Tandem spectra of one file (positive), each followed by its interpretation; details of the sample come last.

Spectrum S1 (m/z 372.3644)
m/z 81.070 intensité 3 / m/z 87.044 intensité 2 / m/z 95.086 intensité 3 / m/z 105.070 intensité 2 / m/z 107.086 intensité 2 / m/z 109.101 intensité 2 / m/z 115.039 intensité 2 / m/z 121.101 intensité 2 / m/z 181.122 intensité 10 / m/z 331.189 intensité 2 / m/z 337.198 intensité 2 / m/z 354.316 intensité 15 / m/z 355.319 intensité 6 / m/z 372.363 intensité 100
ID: Small ions: 121.101 C9H13+, 115.039 C5H7O3+, 109.101 C8H13+, 107.086 C8H11+, 105.070 C8H9+, 95.086 C7H11+, 87.044 C4H7O2+, 81.070 C6H9+. RT 10.2 min.

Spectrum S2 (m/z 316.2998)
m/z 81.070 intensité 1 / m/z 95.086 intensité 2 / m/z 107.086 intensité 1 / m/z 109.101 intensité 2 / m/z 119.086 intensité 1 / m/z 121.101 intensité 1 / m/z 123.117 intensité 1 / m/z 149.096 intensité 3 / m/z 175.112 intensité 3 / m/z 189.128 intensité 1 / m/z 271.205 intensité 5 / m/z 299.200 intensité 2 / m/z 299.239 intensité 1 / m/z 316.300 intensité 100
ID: Small ions: 123.117 C9H15+, 121.101 C9H13+, 119.086 C9H11+, 109.101 C8H13+, 107.086 C8H11+, 95.086 C7H11+, 81.070 C6H9+. RT 10.2 min.

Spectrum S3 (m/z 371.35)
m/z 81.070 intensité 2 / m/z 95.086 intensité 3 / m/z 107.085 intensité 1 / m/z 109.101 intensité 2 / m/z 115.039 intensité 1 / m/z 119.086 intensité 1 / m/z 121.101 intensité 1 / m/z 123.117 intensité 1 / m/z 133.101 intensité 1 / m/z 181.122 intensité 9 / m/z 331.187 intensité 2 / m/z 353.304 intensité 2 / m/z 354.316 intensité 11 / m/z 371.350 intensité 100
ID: Small ions: 133.101 C10H13+, 123.117 C9H15+, 121.101 C9H13+, 119.086 C9H11+, 115.039 C5H7O3+, 109.101 C8H13+, 95.086 C7H11+, 81.070 C6H9+. RT 10.2 min.

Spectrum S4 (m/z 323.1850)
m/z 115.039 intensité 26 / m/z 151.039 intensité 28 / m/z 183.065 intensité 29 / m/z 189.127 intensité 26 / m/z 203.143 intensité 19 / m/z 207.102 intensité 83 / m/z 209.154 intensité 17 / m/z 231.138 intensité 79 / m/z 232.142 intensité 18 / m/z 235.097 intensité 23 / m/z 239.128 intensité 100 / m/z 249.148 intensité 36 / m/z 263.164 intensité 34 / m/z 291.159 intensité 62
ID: Small ions: 115.039 C5H7O3+. RT 10.2 min.

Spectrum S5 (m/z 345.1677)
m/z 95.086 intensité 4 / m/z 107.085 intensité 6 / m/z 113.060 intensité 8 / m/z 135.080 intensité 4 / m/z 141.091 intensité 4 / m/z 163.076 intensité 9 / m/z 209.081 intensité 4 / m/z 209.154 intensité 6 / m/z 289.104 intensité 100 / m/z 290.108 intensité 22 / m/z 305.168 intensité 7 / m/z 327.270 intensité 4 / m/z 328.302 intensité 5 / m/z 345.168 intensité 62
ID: Small ions: 107.085 C8H11+. RT 10.2 min.

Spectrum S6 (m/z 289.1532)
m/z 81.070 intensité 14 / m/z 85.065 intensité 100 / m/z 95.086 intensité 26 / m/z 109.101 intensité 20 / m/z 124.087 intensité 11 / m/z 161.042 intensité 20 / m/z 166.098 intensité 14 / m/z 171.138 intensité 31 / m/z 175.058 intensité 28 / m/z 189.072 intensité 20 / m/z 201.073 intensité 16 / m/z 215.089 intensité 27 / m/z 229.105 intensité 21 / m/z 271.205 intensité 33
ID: Small ions: 109.101 C8H13+, 95.086 C7H11+, 81.070 C6H9+. RT 10.2 min.

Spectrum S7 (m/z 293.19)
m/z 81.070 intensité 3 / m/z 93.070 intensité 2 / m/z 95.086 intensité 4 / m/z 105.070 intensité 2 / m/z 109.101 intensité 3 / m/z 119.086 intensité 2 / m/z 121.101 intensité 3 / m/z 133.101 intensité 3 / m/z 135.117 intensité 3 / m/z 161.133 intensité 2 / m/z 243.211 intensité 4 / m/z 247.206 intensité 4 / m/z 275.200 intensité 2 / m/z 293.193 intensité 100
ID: Small ions: 161.133 C12H17+, 135.117 C10H15+, 133.101 C10H13+, 121.101 C9H13+, 119.086 C9H11+, 109.101 C8H13+, 105.070 C8H9+, 95.086 C7H11+, 93.070 C7H9+, 81.070 C6H9+. RT 10.2 min.

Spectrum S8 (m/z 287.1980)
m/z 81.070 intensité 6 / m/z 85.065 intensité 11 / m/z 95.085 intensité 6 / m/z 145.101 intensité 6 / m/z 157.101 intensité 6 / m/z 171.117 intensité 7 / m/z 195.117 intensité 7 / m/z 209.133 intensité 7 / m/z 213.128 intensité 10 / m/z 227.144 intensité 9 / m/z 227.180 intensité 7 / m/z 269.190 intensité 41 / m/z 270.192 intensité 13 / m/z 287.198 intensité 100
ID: Small ions: 95.085 C7H11+, 81.070 C6H9+. RT 10.3 min.

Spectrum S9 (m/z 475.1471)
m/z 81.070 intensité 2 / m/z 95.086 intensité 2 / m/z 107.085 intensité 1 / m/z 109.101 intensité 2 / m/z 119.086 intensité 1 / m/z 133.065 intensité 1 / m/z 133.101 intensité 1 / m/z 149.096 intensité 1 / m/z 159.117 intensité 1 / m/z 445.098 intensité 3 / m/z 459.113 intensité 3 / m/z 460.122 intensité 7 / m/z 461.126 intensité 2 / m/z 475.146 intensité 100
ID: Small ions: 159.117 C12H15+, 133.101 C10H13+, 119.086 C9H11+, 109.101 C8H13+, 107.085 C8H11+, 95.086 C7H11+, 81.070 C6H9+. RT 10.3 min.

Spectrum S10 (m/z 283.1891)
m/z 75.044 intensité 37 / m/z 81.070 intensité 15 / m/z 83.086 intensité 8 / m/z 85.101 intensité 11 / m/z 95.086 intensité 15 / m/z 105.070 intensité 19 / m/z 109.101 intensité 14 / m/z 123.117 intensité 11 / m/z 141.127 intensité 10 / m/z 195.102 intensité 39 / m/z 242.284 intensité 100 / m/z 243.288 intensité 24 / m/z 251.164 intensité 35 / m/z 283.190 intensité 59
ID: Small ions: 123.117 C9H15+, 109.101 C8H13+, 105.070 C8H9+, 95.086 C7H11+, 85.101 C6H13+, 83.086 C6H11+, 81.070 C6H9+, 75.044 C3H7O2+. RT 10.3 min.

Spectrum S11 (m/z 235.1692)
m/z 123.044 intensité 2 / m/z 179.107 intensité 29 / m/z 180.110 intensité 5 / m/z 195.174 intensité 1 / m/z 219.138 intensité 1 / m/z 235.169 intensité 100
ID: Not annotated. RT 10.3 min.

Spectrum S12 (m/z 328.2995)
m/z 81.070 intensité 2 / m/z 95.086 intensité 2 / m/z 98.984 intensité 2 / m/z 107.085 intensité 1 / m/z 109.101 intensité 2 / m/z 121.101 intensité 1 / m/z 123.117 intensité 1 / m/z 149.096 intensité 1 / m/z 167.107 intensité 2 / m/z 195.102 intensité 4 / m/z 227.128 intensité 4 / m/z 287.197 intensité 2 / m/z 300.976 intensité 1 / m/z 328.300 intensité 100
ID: Small ions: 123.117 C9H15+, 121.101 C9H13+, 109.101 C8H13+, 107.085 C8H11+, 95.086 C7H11+, 81.070 C6H9+. RT 10.3 min.

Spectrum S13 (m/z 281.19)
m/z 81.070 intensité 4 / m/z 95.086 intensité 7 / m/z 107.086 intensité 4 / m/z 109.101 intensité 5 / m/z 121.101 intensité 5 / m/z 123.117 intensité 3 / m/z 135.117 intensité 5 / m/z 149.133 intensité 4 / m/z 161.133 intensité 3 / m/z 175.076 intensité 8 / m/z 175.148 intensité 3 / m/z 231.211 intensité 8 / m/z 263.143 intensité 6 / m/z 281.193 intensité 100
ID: Small ions: 161.133 C12H17+, 149.133 C11H17+, 135.117 C10H15+, 123.117 C9H15+, 121.101 C9H13+, 109.101 C8H13+, 107.086 C8H11+, 95.086 C7H11+, 81.070 C6H9+. RT 10.3 min.

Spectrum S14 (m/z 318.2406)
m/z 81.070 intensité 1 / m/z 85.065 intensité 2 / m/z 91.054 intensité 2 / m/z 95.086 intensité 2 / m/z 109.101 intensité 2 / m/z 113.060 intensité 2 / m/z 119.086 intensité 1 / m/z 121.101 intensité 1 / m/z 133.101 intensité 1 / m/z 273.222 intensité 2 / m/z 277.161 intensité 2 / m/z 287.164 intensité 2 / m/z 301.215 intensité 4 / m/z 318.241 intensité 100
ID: Small ions: 133.101 C10H13+, 121.101 C9H13+, 119.086 C9H11+, 109.101 C8H13+, 95.086 C7H11+, 91.054 C7H7+, 81.070 C6H9+. Commonly read as 91.054 (benzyl or tropylium), though other structures fit. RT 10.3 min.

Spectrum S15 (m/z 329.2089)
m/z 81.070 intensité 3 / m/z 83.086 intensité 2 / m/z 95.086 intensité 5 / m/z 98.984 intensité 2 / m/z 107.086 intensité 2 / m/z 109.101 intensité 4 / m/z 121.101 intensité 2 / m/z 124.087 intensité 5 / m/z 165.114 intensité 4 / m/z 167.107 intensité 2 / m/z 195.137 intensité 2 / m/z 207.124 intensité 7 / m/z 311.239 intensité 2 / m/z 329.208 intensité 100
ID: Small ions: 109.101 C8H13+, 107.086 C8H11+, 95.086 C7H11+, 83.086 C6H11+, 81.070 C6H9+. RT 10.3 min.

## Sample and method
Source given for the study: environmental samples
Acquired on: Q Exactive
Preparation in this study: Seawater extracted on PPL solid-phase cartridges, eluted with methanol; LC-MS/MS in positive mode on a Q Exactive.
Extract: PPL solid-phase extraction
Method: positive mode
Material: seawater dissolved organic matter
Data set: Marine DOM Hawaii K-Bay Survey
Accession: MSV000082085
